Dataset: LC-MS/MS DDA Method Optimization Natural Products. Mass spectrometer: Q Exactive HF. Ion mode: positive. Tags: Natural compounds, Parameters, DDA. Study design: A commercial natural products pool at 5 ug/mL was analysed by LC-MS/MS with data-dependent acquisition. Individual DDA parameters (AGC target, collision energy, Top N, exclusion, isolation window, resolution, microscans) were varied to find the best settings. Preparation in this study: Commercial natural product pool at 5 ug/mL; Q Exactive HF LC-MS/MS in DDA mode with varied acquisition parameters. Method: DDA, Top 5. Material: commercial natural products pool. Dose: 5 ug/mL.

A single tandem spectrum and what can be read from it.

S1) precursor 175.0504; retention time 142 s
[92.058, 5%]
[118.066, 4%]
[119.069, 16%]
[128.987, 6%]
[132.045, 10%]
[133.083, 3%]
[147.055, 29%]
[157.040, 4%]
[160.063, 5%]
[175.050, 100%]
Tentatively Toluene diisocyanate, Cc1ccc(N=C=O)cc1N=C=O (C9H6N2O2, [M+H]+). A better scan would help confirm this. (p = 0.68).
Peak formulas, by exact mass: 132.045 C8H6NO+; 147.055 C8H7N2O+; 157.040 C9H5N2O+; 175.050 C9H7N2O2+ (precursor)
Possible structures for C9H6N2O2 [M+H]+ (probability): Toluene diisocyanate, Cc1ccc(N=C=O)cc1N=C=O, p=0.68; toluene 2,6-diisocyanate, Cc1c(N=C=O)cccc1N=C=O, p=0.09; other, p=0.23
